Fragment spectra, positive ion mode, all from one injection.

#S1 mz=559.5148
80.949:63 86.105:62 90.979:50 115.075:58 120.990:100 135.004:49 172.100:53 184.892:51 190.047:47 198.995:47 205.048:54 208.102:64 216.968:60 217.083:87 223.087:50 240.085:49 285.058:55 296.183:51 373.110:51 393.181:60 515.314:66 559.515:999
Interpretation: Ion formula probably C34H68N2NaO2+. Another ion of the same compound would help confirm this. RT = 12.8 min

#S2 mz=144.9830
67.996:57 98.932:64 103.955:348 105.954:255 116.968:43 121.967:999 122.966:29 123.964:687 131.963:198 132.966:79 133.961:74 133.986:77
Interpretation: Reads as inorganic or metal-containing ion. (p = 0.80). RT = 13.3 min

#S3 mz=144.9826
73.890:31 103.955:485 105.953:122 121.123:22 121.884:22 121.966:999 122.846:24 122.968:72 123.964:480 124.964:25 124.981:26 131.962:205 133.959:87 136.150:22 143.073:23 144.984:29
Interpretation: Reads as inorganic or metal-containing ion. (p = 0.80). RT = 14.0 min

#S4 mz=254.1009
87.045:999[C4H7O2+] 88.046:112 89.048:106 99.063:106 100.075:96[C5H10NO+] 101.060:196[C5H9O2+] 112.077:406[C6H10NO+] 116.970:111 128.115:103 128.149:83 138.040:85[C3H8NO5+] 142.165:77 151.150:79 172.098:512[C8H14NO3+] 173.097:143 184.074:96 185.083:88[C9H13O4+] 186.111:74 190.053:88 211.075:109 212.236:130 213.243:106
Interpretation: Ion C10H17NNaO5+, likely [M+Na]+ of C10H17NO5; structure open. This scan alone may not settle the call. (p = 0.75). RT = 11.9 min.
Candidates for C10H17NO5 [M+Na]+, with the chance of each: 2-[acetyl(2-acetyloxyethyl)amino]ethyl acetate, CC(=O)OCCN(CCOC(C)=O)C(C)=O, p=0.37; other, p=0.63

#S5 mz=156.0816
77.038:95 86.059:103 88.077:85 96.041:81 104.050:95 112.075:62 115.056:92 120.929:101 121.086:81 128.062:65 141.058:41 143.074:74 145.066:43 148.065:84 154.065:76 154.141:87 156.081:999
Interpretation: Ion formula probably C11H10N+. This scan alone may not settle the call. RT = 12.4 min

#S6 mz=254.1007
86.059:126[C4H8NO+] 86.890:112 87.044:788[C4H7O2+] 88.052:123 100.088:116 101.059:379[C5H9O2+] 107.090:126 112.078:160[C6H10NO+] 112.098:140 123.080:97[C8H11O+] 130.082:111 130.109:99 139.130:102 152.028:90 165.982:95 172.097:999[C8H14NO3+] 184.983:89 186.112:177 208.113:136 212.199:90 213.243:186 235.109:160
Interpretation: Ion formula probably C10H17NNaO5+. (p = 0.59). RT = 13.5 min

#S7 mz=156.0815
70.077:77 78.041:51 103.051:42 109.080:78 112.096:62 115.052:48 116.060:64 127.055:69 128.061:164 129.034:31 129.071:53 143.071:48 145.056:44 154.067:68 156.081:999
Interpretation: Ion formula probably C11H10N+. RT = 11.3 min

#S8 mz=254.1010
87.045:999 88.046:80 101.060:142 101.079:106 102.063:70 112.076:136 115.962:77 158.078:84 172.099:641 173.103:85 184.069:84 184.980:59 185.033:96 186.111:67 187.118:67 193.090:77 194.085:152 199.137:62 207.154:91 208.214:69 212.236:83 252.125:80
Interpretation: By mass alone: 87.045 C4H7O2+. Tentative formulas, best first: C12H16NO5+ 0.21. RT = 12.5 min

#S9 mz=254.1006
48.987:93 56.979:90 85.029:73[C4H5O2+] 87.045:999[C4H7O2+] 101.060:125[C5H9O2+] 112.077:306[C6H10NO+] 113.077:134 130.086:78[C6H12NO2+] 154.158:101 158.084:106 168.986:78 172.096:588 172.135:99 173.100:143 181.058:95 182.089:91 184.107:101 186.112:90 210.128:95 211.115:98 212.235:160 252.169:86
Interpretation: Ion formula probably C10H17NNaO5+. (p = 0.59). RT = 13.0 min.
Candidates for C10H17NO5 [M+Na]+, with the chance of each: 2-[acetyl(2-acetyloxyethyl)amino]ethyl acetate, CC(=O)OCCN(CCOC(C)=O)C(C)=O, p=0.40; other, p=0.60

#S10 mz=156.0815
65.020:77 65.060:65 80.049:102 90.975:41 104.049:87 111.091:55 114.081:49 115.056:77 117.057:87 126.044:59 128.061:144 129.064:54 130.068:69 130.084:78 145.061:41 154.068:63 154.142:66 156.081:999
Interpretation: Ion formula probably C11H10N+. RT = 13.5 min

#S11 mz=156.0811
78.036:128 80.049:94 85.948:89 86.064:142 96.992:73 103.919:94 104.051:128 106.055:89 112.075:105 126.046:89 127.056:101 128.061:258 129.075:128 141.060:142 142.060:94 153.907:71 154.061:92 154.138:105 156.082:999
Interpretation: Ion C11H10N+, likely [M+H]+ of C11H9N; structure open. RT = 10.5 min

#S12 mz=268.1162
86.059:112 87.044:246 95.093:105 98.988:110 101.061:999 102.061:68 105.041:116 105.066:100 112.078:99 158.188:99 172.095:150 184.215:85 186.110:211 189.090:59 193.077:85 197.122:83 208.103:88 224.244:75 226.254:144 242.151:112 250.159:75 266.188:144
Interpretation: By mass alone: 87.044 C4H7O2+, 86.059 C4H8NO+. RT = 13.1 min

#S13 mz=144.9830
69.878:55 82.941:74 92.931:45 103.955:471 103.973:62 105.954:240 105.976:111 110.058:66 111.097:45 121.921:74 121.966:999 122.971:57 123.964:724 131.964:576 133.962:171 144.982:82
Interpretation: Reads as inorganic or metal-containing ion. (p = 0.80). RT = 12.3 min

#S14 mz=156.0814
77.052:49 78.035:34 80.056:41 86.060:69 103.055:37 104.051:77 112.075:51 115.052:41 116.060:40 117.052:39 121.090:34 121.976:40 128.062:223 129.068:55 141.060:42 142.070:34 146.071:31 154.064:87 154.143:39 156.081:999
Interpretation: Ion C11H10N+, likely [M+H]+ of C11H9N; structure open. RT = 14.0 min

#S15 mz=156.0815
77.036:56 80.057:140 91.056:64 112.073:98 115.054:85[C9H7+] 116.049:75[C8H6N+] 117.056:53 118.065:92[C8H8N+] 128.063:384 143.071:78 154.062:70 156.082:999[C11H10N+ (precursor)]
Interpretation: Ion C11H10N+, likely [M+H]+ of C11H9N; structure open. (p = 0.75). RT = 13.0 min.
Candidates for C11H9N [M+H]+, with the chance of each: 1H-pyrrolo[1,2-a]indole, C1=Cc2cc3ccccc3n2C1, p=0.11; 8aH-pyrrolo[1,2-a]indole, C1=CC2=Cc3cccn3C2C=C1, p=0.04; other, p=0.85

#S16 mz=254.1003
87.044:999[C4H7O2+] 87.070:110 88.045:188 90.969:110 101.060:147[C5H9O2+] 102.061:99 112.077:100[C6H10NO+] 113.079:95 121.097:89 127.053:92 134.059:92 136.111:114[C7H15NNa+] 142.900:108 169.111:110 170.099:83 172.096:454 173.099:83 182.119:85 184.082:95 194.100:92 212.238:158 213.116:117
Interpretation: Ion formula probably C10H17NNaO5+. (p = 0.56). RT = 10.3 min.
Candidates for C10H17NO5 [M+Na]+, with the chance of each: 2-[acetyl(2-acetyloxyethyl)amino]ethyl acetate, CC(=O)OCCN(CCOC(C)=O)C(C)=O, p=0.40; other, p=0.60

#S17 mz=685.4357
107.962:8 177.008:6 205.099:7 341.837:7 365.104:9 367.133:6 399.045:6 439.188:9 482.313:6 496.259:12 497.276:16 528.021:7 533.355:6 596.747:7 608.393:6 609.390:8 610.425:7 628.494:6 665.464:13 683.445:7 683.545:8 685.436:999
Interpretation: The ion is C42H63NaO4P+. Another ion of the same compound would help confirm this. RT = 11.5 min

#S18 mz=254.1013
62.896:114 86.057:104 87.045:999[C4H7O2+] 89.048:80 93.069:109 96.098:80 101.059:361[C5H9O2+] 112.075:113 113.081:127 137.052:83 158.082:232[C7H12NO3+] 169.108:92 172.097:618[C8H14NO3+] 178.062:128 184.977:130 185.082:73[C9H13O4+] 186.123:68 196.110:62 208.120:94 212.235:95 238.119:113 251.182:64
Interpretation: [M+Na]+ of C10H17NO5; best candidate, uncertain: 2-[acetyl(2-acetyloxyethyl)amino]ethyl acetate, CC(=O)OCCN(CCOC(C)=O)C(C)=O. This scan alone may not settle the call. (p = 0.59). RT = 10.9 min.
Candidates for C10H17NO5 [M+Na]+, with the chance of each: 2-[acetyl(2-acetyloxyethyl)amino]ethyl acetate, CC(=O)OCCN(CCOC(C)=O)C(C)=O, p=0.59; other, p=0.41

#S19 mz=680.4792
263.796:69 266.970:68 291.162:61 291.230:61 365.118:63 383.139:62[C22H24O4P+] 439.209:265[C26H32O4P+] 440.208:76 453.034:64 474.778:61 495.266:999[C30H40O4P+] 496.267:270 551.327:855[C34H48O4P+] 552.332:326 553.325:156 607.392:654[C38H56O4P+] 608.394:348[C37H55NO4P+] 663.455:562[C42H64O4P+] 664.467:371 665.568:61 677.409:166 678.448:113
Interpretation: Ion formula probably C42H67NO4P+. Likely class: Organic phosphoric acids and derivatives. (p = 0.86). RT = 11.5 min

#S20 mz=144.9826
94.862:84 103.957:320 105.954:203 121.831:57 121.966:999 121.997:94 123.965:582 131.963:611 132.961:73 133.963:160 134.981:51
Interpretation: Reads as inorganic or metal-containing ion. (p = 0.80). RT = 11.7 min

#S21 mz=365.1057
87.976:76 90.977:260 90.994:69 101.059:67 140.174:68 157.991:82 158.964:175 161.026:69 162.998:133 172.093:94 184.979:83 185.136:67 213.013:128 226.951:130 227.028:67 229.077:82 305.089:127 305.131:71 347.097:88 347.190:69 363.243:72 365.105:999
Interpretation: Ion formula probably C12H22NaO11+. This scan alone may not settle the call. RT = 14.0 min

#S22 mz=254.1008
63.888:95 63.909:103 83.059:122 86.059:104[C4H8NO+] 86.981:81 87.045:999[C4H7O2+] 88.048:101 101.059:87[C5H9O2+] 107.869:110 112.076:295[C6H10NO+] 113.077:92 121.106:110 127.100:122 129.068:104 159.119:127 172.098:898[C8H14NO3+] 173.100:110 186.111:111 212.116:87 212.234:122 252.248:125 254.098:99[C10H17NNaO5+ (precursor)]
Interpretation: Ion formula probably C10H17NNaO5+. This scan alone may not settle the call. (p = 0.80). RT = 11.4 min

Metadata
Species: Homo sapiens
Instrument: maXis
Study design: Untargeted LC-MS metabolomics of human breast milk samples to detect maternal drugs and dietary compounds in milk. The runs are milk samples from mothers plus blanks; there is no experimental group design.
Method: RPLC positive mode, maXis impact HD
Material: breast milk
Project: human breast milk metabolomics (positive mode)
Tags: breast milk, prenatal, drugs
Repository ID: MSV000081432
